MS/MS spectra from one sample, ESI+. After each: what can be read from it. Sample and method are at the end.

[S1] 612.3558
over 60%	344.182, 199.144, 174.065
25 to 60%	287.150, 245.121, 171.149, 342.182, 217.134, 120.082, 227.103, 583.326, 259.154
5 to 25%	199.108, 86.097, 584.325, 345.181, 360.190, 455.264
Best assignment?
Neutral losses: C2H4 to 584.325. Low-mass fragments fit 86.097 C5H12N+. Possible markers: 86.097 (leucine or isoleucine immonium). RT = 2.8 min

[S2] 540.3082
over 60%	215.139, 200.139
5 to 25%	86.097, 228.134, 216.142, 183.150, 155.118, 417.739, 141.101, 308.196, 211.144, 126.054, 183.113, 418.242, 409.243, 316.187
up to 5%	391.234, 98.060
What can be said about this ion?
Low-mass fragments fit 86.097 C5H12N+. Possible markers: 86.097 (leucine or isoleucine immonium). Formula candidates: C27H46N3O6S+ 0.17. RT = 2.6 min

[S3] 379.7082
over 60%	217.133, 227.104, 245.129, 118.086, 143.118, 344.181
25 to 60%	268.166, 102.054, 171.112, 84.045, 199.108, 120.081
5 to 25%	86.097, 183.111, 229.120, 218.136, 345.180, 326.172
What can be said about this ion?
Low-mass fragments fit 143.118 C7H15N2O+, 120.081 C8H10N+, 118.086 C5H12NO2+, 102.054 C4H8NO2+, 86.097 C5H12N+, 84.045 C4H6NO+. Possible markers: 120.081 (phenylalanine immonium), 86.097 (leucine or isoleucine immonium), 84.045 (glutamate or glutamine fragment). RT = 2.7 min

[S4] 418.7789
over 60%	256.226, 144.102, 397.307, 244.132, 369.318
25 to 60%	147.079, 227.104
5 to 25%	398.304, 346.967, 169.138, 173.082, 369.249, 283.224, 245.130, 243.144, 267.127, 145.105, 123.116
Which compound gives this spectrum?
Low-mass fragments fit 123.116 C9H15+. RT = 3.3 min

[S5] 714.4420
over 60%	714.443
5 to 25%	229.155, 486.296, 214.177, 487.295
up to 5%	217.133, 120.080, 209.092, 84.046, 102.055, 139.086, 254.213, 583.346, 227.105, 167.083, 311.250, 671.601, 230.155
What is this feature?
Low-mass fragments fit 120.080 C8H10N+, 102.055 C4H8NO2+. Possible markers: 120.080 (phenylalanine immonium). RT = 3.5 min

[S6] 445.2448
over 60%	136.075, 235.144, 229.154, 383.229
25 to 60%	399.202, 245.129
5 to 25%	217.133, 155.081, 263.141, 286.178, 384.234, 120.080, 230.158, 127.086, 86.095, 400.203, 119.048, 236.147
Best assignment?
Neutral losses: C2H6O to 399.202. Low-mass fragments fit 120.080 C8H10N+, 86.095 C5H12N+. Formula candidates: C23H33N4O5+ 0.11. RT = 2.8 min

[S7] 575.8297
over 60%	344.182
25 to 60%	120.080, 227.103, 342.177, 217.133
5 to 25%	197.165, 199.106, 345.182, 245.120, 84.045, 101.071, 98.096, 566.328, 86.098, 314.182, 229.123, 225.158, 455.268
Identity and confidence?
Low-mass fragments fit 120.080 C8H10N+, 101.071 C4H9N2O+, 98.096 C6H12N+, 84.045 C4H6NO+. Possible markers: 120.080 (phenylalanine immonium), 84.045 (glutamate or glutamine fragment). RT = 3.0 min

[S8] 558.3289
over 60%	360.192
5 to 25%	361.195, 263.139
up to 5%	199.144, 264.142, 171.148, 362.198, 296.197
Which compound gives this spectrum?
[M+H]+ of C29H43N5O6; probably CC(C)C(N)C(=O)NC(C(=O)N1CCCC1C(=O)N1CCCC1C(=O)NC(Cc1ccccc1)C(=O)O)C(C)C or a near isomer. RT = 2.6 min.
Peak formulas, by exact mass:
360.192 C19H26N3O4+
263.139 C14H19N2O3+
Ranked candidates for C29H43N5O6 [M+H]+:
0.78 CC(C)C(N)C(=O)NC(C(=O)N1CCCC1C(=O)N1CCCC1C(=O)NC(Cc1ccccc1)C(=O)O)C(C)C
0.22 not listed

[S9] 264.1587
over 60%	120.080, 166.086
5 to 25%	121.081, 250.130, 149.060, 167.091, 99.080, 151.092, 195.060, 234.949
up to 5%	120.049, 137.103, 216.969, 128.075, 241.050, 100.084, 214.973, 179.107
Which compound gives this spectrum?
Likely formula C15H21NO3 ([M+H]+, ion C15H22NO3+). This scan alone may not settle the call. RT = 3.2 min.
Peak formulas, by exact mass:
166.086 C9H12NO2+ (loss of C6H10O)
149.060 C9H9O2+
120.080 C8H10N+
99.080 C6H11O+
Ranked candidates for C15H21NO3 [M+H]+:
0.19 Phe-C6:0, CCCCCC(=O)NC(Cc1ccccc1)C(=O)O
0.12 2-(4-methylpentanoylamino)-3-phenylpropanoic acid, CC(C)CCC(=O)NC(Cc1ccccc1)C(=O)O
0.69 not listed

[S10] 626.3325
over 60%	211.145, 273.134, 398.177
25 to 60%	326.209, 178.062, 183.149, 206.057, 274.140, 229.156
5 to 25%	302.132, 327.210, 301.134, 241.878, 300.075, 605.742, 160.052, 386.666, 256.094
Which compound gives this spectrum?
Likely formula C31H43N7O7 ([M+H]+, ion C31H44N7O7+). This scan alone may not settle the call. RT = 3.2 min.
Peak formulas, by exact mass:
398.177 C15H24N7O6+
301.134 C20H17N2O+
300.075 C18H10N3O2+
229.156 C11H21N2O3+
211.145 C11H19N2O2+
183.149 C10H19N2O+
178.062 C10H10O3+•
160.052 C10H8O2+•

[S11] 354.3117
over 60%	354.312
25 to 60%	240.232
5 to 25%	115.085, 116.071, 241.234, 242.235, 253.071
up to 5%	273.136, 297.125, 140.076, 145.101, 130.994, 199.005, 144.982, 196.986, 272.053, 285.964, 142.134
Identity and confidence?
Low-mass fragments fit 145.101 C11H13+, 116.071 C5H10NO2+, 115.085 C5H11N2O+. Formula candidates: C20H40N3O2+ 0.15. RT = 3.4 min

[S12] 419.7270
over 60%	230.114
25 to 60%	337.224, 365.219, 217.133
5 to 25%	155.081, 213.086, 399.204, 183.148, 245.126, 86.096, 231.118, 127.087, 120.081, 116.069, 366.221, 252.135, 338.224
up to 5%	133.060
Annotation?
Low-mass fragments fit 127.087 C6H11N2O+, 120.081 C8H10N+, 116.069 C5H10NO2+, 86.096 C5H12N+. RT = 2.6 min

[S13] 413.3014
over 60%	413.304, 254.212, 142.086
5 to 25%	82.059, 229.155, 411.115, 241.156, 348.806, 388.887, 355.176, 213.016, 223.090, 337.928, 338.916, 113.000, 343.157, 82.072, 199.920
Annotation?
Formula candidates: C22H41N2O5+ 0.18. RT = 3.4 min

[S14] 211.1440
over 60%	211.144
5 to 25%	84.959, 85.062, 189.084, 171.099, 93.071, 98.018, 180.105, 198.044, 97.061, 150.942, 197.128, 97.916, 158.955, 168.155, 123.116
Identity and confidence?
The ion is C11H19N2O2+. This scan alone may not settle the call. RT = 3.2 min

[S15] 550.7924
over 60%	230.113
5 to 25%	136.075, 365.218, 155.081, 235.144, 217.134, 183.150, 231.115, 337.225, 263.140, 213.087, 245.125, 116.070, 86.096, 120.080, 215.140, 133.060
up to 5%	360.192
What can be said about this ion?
Low-mass fragments fit 120.080 C8H10N+, 116.070 C5H10NO2+, 86.096 C5H12N+. RT = 2.7 min

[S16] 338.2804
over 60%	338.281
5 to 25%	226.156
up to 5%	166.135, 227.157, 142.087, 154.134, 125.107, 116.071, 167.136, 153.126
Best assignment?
Best ion formula, uncertain: C19H36N3O2+. RT = 3.2 min.
Peak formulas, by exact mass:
338.281 C19H36N3O2+ (precursor)
226.156 C11H20N3O2+
154.134 C8H16N3+
142.087 C7H12NO2+
125.107 C7H13N2+
116.071 C5H10NO2+

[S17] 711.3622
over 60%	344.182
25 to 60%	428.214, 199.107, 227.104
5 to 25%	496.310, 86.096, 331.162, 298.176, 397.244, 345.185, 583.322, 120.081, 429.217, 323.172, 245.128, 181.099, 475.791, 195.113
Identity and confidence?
Low-mass fragments fit 120.081 C8H10N+, 86.096 C5H12N+. Possible markers: 86.096 (leucine or isoleucine immonium). RT = 2.9 min

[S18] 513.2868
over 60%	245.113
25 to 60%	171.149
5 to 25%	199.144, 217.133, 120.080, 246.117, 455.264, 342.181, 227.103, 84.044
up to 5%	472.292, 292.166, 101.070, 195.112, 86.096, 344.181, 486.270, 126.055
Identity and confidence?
Low-mass fragments fit 120.080 C8H10N+, 84.044 C4H6NO+. RT = 2.7 min

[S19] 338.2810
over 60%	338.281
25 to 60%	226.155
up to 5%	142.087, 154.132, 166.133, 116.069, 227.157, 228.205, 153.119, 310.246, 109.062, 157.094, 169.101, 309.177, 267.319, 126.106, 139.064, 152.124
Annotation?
Best ion formula, uncertain: C19H36N3O2+. RT = 3.2 min.
Peak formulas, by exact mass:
338.281 C19H36N3O2+ (precursor)
310.246 C17H32N3O2+ (loss of C2H4)
226.155 C11H20N3O2+
166.133 C9H16N3+
142.087 C7H12NO2+
116.069 C5H10NO2+

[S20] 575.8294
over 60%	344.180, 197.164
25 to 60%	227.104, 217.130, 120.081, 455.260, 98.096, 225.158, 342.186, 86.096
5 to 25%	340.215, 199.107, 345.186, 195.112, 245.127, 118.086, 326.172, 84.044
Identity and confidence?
Low-mass fragments fit 120.081 C8H10N+, 118.086 C5H12NO2+, 98.096 C6H12N+, 86.096 C5H12N+, 84.044 C4H6NO+. Possible markers: 120.081 (phenylalanine immonium), 86.096 (leucine or isoleucine immonium), 84.044 (glutamate or glutamine fragment). RT = 3.0 min

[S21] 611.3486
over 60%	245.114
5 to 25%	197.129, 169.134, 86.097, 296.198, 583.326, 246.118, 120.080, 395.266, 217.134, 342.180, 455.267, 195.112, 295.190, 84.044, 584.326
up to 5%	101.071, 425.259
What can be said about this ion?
Low-mass fragments fit 169.134 C9H17N2O+, 86.097 C5H12N+, 84.044 C4H6NO+. RT = 2.8 min

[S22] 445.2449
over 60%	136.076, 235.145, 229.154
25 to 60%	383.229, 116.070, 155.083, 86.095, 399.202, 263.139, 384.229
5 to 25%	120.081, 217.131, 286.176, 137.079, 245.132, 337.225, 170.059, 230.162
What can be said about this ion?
Neutral losses: C2H6O to 399.202. Low-mass fragments fit 120.081 C8H10N+, 116.070 C5H10NO2+, 86.095 C5H12N+. Possible markers: 120.081 (phenylalanine immonium), 86.095 (leucine or isoleucine immonium). RT = 2.8 min

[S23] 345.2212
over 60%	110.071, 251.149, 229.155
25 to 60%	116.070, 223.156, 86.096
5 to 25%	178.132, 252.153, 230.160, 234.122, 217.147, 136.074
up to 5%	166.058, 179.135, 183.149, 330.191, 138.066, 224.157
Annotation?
Low-mass fragments fit 116.070 C5H10NO2+, 86.096 C5H12N+. Possible markers: 86.096 (leucine or isoleucine immonium). Formula candidates: C17H33N2O3S+ 0.09. RT = 2.7 min

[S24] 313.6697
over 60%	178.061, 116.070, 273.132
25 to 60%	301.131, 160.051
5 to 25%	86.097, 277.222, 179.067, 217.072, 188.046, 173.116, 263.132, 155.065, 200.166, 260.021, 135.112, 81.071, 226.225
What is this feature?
Low-mass fragments fit 81.071 C6H9+. RT = 3.1 min

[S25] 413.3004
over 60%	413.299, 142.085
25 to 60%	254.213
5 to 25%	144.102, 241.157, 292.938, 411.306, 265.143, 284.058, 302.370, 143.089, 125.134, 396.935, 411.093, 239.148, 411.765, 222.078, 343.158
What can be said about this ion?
Formula candidates: C22H41N2O5+ 0.08. RT = 3.4 min

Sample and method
Organism listed for the study: Homo sapiens
Instrument: maXis
Sample metadata: strain: Fusobacterium nucleatum CTI-01; medium: tryptic soy broth; extract: SPE, 100% methanol elution; material: culture supernatant; setting: anaerobic; method: C18 reverse phase, positive ESI, maXis Impact HD
Study: HMP cultures full set
Tags: bacteria, cultures, gut
MassIVE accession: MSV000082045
